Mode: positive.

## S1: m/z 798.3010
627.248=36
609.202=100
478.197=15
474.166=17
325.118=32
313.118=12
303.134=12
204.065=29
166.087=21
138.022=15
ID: Fragments with one fitting formula: 166.087 C9H12NO2+. RT = 2.6 min

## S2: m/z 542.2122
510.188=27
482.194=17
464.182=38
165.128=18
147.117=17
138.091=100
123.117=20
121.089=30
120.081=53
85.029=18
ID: Ion C27H32N3O9+, likely [M+H]+ of C27H31N3O9; structure open. This scan alone may not settle the call. RT = 2.6 min

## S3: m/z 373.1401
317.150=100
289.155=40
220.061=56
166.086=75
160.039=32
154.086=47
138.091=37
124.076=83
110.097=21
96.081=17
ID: Likely metal adduct ion. RT = 2.6 min

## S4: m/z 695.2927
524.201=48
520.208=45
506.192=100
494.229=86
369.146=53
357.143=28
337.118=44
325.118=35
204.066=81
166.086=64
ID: Fragment formulas: 506.192 C27H28N3O7+, 494.229 C27H32N3O6+, 204.066 C11H10NO3+, 166.086 C9H12NO2+. Ion C35H43N4O11+, likely [M+H]+ of C35H42N4O11; structure open. Likely class: Tetrapyrroles and derivatives. RT = 2.6 min

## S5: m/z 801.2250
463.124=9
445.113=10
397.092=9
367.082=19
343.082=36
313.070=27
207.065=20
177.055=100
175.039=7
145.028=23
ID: Fragments: 367.082 C20H15O7+, 343.082 C18H15O7+, 313.070 C17H13O6+, 207.065 C11H11O4+, 177.055 C10H9O3+, 145.028 C9H5O2+. Tentatively 6'''-O-Sinapoylsaponarin, COc1cc(C=CC(=O)OCC2OC(Oc3cc4oc(-c5ccc(O)cc5)cc(=O)c4c(O)c3C3OC(CO)C(O)C(O)C3O)C(O)C(O)C2O)cc(OC)c1O or a related isomer (C38H40O19, [M+H]+). RT = 2.6 min.
Possible structures for C38H40O19 [M+H]+ (probability): 6'''-O-Sinapoylsaponarin, COc1cc(C=CC(=O)OCC2OC(Oc3cc4oc(-c5ccc(O)cc5)cc(=O)c4c(O)c3C3OC(CO)C(O)C(O)C3O)C(O)C(O)C2O)cc(OC)c1O: 0.14; 2''-O-(6-sinapoylglucosyl)isovitexin, COc1cc(C=CC(=O)OCC2OC(OC3C(c4c(O)cc5oc(-c6ccc(O)cc6)cc(=O)c5c4O)OC(CO)C(O)C3O)C(O)C(O)C2O)cc(OC)c1O: 0.09; other: 0.77

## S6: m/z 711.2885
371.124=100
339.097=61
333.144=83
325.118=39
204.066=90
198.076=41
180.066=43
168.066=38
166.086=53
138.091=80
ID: Ion formula probably C35H43N4O12+. This ion alone may not settle the call. RT = 2.6 min

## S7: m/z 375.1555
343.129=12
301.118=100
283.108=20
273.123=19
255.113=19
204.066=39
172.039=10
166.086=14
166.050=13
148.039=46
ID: Neutral losses: CH4O to 343.129. Assigned ions: 301.118 C16H17N2O4+, 148.039 C8H6NO2+. Ion C19H23N2O6+, likely [M+H]+ of C19H22N2O6; structure open. RT = 2.6 min

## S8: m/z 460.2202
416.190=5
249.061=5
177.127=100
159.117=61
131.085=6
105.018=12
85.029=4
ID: Fragments with one fitting formula: 159.117 C12H15+, 131.085 C10H11+, 105.018 C3H5O4+. RT = 2.6 min

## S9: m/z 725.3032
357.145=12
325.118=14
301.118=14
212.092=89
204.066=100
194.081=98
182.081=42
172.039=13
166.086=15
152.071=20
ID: Fragments with one fitting formula: 152.071 C8H10NO2+. Ranked ion formulas (unconfirmed): C36H45N4O12+ (score 0.10, explains 100%). RT = 2.7 min

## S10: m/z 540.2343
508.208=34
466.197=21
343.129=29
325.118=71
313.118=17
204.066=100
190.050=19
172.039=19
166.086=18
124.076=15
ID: Neutral losses: CH4O to 508.208. Fragment formulas: 508.208 C27H30N3O7+, 466.197 C25H28N3O6+, 343.129 C18H19N2O5+, 325.118 C18H17N2O4+, 204.066 C11H10NO3+, 172.039 C10H6NO2+. Ion formula probably C28H34N3O8+. RT = 2.7 min

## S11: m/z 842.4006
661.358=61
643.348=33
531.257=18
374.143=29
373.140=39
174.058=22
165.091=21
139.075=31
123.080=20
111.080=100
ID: Fragments with one fitting formula: 123.080 C8H11O+, 111.080 C7H11O+. RT = 2.7 min

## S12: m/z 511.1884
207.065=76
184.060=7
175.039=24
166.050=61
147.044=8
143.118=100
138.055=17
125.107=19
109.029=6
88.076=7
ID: Fragments with one fitting formula: 143.118 C7H15N2O+, 138.055 C7H8NO2+, 125.107 C7H13N2+. RT = 2.7 min

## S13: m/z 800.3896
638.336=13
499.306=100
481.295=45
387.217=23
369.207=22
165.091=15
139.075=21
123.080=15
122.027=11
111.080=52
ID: Neutral losses: C6H10O5 to 638.336. Fragment formulas: 499.306 C30H43O6+, 111.080 C7H11O+. Ion C39H62NO14S+, likely [M+H]+ of C39H61NO14S; structure open. Likely class: Steroids and steroid derivatives. RT = 2.7 min.
Possible structures for C39H61NO14S [M+H]+ (probability): CC1(C)C(=O)C(OC2OC(CO)C(O)C(O)C2O)CC2C1=CCC1C2(C)C(=O)CC2(C)C(C(C)(O)C(=O)CC(SCC(N)C(=O)O)C(C)(C)O)C(O)CC12C (in silico): 0.14; other: 0.86

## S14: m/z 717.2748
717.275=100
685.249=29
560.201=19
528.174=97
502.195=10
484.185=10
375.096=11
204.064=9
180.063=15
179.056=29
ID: Neutral losses: CH4O to 685.249. Ion formula probably C35H42N4NaO11+. This ion alone may not settle the call. RT = 2.7 min

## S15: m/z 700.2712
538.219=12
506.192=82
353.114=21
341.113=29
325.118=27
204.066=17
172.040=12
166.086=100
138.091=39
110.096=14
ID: Neutral losses: C6H10O5 to 538.219. Assigned ions: 506.192 C27H28N3O7+, 166.086 C9H12NO2+. Ion formula probably C34H42N3O13+. RT = 2.7 min

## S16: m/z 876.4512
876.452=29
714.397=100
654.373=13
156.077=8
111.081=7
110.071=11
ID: Neutral losses: C6H10O5 to 714.397. Fragments with one fitting formula: 156.077 C6H10N3O2+, 111.081 C7H11O+, 110.071 C5H8N3+. RT = 2.7 min

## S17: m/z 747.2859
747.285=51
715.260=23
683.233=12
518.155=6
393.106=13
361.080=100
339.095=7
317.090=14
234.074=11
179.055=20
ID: Neutral losses: CH4O to 715.260. Ion formula probably C36H44N4NaO12+. This ion alone may not settle the call. RT = 2.8 min

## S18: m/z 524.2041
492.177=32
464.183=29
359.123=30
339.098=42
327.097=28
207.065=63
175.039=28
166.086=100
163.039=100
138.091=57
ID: Neutral losses: CH4O to 492.177, C2H4O2 to 464.183. Fragments: 492.177 C26H26N3O7+, 339.098 C18H15N2O5+, 207.065 C11H11O4+, 166.086 C9H12NO2+, 163.039 C9H7O3+, 138.091 C8H12NO+. Ion C27H30N3O8+, likely [M+H]+ of C27H29N3O8; structure open. RT = 2.8 min

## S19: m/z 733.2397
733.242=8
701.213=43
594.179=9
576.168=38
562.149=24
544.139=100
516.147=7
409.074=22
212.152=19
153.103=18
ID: Neutral losses: CH4O to 701.213. Fragments with one fitting formula: 153.103 C8H13N2O+. RT = 2.8 min

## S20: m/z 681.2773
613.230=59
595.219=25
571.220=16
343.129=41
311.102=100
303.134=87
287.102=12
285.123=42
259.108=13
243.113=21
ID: Fragments: 613.230 C33H33N4O8+, 311.102 C17H15N2O4+, 303.134 C16H19N2O4+, 285.123 C16H17N2O3+. Ion formula probably C34H41N4O11+. RT = 2.8 min

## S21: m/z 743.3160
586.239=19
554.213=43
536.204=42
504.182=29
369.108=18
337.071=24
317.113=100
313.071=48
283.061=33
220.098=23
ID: Unknown. RT = 2.8 min

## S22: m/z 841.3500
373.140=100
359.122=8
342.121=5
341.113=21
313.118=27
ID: Ion formula probably C41H53N4O15+. This scan alone may not settle the call. RT = 2.8 min.
Possible structures for C41H52N4O15 [M+H]+ (probability): COC(=O)C1C(=O)c2c([nH]c(Cc3[nH]c(C=O)c(C)c3CCOC3OC(CO)C(O)C(O)C3O)c2C)C1c1[nH]c(CC2NC(=O)C(C(O)CO)=C2C)c(C)c1CCC(=O)O: 0.34; other: 0.66

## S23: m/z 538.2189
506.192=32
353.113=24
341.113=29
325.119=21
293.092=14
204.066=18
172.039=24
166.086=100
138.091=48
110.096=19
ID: Neutral losses: CH4O to 506.192. Peaks explained: 506.192 C27H28N3O7+, 166.086 C9H12NO2+, 138.091 C8H12NO+. Ion C28H32N3O8+, likely [M+H]+ of C28H31N3O8; structure open. RT = 2.8 min

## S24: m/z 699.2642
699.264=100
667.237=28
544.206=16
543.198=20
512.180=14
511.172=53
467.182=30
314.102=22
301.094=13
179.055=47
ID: Neutral losses: CH4O to 667.237. Ion C35H40N4NaO10+, likely [M+Na]+ of C35H40N4O10; structure open. This scan alone may not settle the call. RT = 2.9 min.
Possible structures for C35H40N4O10 [M+Na]+ (probability): Ep-PxB-3, COC(=O)C1C(=O)c2c([nH]c(Cc3[nH]c(C=O)c(C)c3CCO)c2C)C1c1[nH]c(C=C2NC(=O)C(C(O)CO)=C2C)c(C)c1CCC(=O)O (in silico): 0.15; other: 0.85

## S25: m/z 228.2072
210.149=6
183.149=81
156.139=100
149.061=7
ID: Neutral losses: C2H7N to 183.149. Ion C12H26N3O+, likely [M+H]+ of C12H25N3O; structure open. This scan alone may not settle the call. RT = 2.9 min

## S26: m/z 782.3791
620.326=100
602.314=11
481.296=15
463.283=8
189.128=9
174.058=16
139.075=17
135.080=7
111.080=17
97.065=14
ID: Neutral losses: C6H10O5 to 620.326, C6H12O6 to 602.314. Assigned ions: 481.296 C30H41O5+, 174.058 C7H12NO2S+, 139.075 C8H11O2+, 111.080 C7H11O+. Ion C39H60NO13S+, likely [M+H]+ of C39H59NO13S; structure open. RT = 2.9 min

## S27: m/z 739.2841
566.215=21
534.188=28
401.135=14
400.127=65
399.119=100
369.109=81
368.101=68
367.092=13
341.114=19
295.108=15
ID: Ranked ion formulas (unconfirmed): C39H44N2NaO11+ (score 0.11, explains 100%). RT = 2.9 min

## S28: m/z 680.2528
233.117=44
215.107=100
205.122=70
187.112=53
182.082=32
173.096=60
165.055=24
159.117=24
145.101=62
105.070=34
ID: Fragments with one fitting formula: 159.117 C12H15+, 145.101 C11H13+, 105.070 C8H9+. Ranked ion formulas (unconfirmed): C30H43NNaO15+ (score 0.33, explains 100%). RT = 2.9 min

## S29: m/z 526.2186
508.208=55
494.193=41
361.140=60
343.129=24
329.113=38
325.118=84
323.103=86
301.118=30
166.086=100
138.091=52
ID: Neutral losses: H2O to 508.208, CH4O to 494.193. Assigned ions: 508.208 C27H30N3O7+, 361.140 C18H21N2O6+, 325.118 C18H17N2O4+, 323.103 C18H15N2O4+, 166.086 C9H12NO2+, 138.091 C8H12NO+. Ion C27H32N3O8+, likely [M+H]+ of C27H31N3O8; structure open. Likely class: Tetrapyrroles and derivatives. RT = 2.9 min

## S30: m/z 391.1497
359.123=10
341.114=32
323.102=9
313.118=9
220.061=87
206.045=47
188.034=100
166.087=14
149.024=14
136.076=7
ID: Neutral losses: CH4O to 359.123. Main product ions: 220.061 C11H10NO4+, 188.034 C10H6NO3+. Ion C19H23N2O7+, likely [M+H]+ of C19H22N2O7; structure open. RT = 2.9 min

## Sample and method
Organism: Cucumis melo
Acquired on: Q Exactive
Study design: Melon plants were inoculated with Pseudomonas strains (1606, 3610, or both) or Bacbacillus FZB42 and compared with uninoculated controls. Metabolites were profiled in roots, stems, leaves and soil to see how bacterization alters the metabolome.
Material: leaf 6
Treatment: Pseudomonas 1606 and 3610 together
Project: bacterized plants
